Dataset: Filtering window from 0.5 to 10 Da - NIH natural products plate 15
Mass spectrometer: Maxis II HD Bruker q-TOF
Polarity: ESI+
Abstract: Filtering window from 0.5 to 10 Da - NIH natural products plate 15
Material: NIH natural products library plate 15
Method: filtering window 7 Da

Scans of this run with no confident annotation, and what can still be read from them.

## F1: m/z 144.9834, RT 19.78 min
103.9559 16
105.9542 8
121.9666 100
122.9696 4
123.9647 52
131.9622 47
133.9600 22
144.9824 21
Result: Likely inorganic or metal-containing ion.

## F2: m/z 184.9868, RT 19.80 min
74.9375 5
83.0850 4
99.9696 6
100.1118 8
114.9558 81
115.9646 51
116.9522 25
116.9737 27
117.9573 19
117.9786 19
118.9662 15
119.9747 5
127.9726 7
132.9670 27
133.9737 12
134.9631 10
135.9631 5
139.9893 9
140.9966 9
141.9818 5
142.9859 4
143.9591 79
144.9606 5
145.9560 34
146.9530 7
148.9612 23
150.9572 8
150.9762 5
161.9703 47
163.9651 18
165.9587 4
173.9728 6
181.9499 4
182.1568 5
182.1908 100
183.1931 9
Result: Likely inorganic or metal-containing ion.

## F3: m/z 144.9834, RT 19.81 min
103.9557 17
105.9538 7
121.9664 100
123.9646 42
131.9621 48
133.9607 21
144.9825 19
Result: Likely inorganic or metal-containing ion.

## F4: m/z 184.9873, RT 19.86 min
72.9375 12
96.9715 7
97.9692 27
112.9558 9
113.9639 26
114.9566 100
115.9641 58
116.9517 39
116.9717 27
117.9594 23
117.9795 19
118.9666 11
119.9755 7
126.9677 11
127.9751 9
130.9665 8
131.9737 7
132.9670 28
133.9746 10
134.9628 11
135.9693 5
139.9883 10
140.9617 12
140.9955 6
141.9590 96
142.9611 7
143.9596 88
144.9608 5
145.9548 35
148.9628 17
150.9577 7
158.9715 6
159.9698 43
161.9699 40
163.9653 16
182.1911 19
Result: Likely inorganic or metal-containing ion.

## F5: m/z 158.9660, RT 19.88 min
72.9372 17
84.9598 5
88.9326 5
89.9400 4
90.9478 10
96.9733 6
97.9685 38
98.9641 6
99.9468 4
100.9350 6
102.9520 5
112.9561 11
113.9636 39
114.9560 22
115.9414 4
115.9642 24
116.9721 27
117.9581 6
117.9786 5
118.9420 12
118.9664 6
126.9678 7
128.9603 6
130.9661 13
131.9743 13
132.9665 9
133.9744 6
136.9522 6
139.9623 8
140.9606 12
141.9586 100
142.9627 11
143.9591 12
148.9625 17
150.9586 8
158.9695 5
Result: Likely inorganic or metal-containing ion.

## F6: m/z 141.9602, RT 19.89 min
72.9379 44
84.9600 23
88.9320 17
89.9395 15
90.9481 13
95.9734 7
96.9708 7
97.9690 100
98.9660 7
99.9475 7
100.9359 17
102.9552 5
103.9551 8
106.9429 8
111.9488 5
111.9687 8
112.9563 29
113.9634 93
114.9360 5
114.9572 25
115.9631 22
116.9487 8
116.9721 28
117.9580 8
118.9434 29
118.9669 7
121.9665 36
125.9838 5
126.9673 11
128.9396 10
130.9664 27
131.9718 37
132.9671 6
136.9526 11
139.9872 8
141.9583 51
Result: Likely inorganic or metal-containing ion.

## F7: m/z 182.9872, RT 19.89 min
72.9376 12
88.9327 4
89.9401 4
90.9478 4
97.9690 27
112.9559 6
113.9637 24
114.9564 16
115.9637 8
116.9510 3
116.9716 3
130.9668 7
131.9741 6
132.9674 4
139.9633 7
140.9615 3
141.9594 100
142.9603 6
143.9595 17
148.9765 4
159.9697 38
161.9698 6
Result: Likely inorganic or metal-containing ion.

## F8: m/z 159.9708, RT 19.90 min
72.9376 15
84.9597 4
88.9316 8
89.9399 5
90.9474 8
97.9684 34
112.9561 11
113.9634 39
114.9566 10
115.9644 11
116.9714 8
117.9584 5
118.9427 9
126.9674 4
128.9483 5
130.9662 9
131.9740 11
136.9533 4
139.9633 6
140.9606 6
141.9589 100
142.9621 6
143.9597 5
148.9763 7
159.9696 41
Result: Likely inorganic or metal-containing ion.

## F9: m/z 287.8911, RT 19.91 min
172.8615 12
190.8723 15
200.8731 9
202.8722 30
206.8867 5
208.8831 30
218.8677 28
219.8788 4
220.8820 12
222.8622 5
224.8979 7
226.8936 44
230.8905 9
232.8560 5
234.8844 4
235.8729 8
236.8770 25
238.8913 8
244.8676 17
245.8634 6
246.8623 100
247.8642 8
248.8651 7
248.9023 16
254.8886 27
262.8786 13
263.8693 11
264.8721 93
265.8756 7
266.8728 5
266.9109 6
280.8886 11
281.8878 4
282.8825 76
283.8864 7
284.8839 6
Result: Likely inorganic or metal-containing ion.

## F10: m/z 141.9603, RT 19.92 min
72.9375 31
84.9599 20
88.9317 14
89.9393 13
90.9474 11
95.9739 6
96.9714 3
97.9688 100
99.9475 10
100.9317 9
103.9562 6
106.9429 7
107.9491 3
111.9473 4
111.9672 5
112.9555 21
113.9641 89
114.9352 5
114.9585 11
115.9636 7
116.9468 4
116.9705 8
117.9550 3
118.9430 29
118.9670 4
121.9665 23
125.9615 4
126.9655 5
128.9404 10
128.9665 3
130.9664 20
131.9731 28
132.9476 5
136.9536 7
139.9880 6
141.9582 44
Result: Likely inorganic or metal-containing ion.

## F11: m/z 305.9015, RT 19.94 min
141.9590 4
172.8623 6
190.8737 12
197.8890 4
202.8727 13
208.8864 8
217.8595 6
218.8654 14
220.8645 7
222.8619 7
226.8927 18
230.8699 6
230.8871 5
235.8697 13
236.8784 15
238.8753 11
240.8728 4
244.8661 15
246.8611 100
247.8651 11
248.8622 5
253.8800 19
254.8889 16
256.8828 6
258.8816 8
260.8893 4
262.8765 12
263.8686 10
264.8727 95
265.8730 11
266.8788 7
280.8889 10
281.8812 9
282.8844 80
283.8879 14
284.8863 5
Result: Likely inorganic or metal-containing ion.

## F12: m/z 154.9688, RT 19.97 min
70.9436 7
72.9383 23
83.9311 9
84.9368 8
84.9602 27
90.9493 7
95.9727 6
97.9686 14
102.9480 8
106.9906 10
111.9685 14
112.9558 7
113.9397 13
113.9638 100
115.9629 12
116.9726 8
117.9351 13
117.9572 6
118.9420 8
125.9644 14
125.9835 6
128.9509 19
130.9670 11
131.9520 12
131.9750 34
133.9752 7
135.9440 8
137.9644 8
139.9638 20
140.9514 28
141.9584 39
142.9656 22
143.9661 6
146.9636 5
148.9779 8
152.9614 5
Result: Likely inorganic or metal-containing ion.

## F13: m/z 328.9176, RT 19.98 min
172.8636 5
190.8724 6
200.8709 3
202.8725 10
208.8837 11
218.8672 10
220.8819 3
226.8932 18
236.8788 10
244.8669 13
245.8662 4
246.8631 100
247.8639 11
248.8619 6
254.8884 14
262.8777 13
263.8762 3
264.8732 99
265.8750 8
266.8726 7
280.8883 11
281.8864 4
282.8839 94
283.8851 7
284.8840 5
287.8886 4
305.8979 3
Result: Likely inorganic or metal-containing ion.

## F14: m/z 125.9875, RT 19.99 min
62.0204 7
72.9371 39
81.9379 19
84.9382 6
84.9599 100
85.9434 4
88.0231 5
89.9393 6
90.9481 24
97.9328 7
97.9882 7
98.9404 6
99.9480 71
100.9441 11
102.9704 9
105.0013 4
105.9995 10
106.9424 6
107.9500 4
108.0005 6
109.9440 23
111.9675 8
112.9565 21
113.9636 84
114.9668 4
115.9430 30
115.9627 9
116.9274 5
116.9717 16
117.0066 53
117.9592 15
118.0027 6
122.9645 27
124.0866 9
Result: Likely inorganic or metal-containing ion.
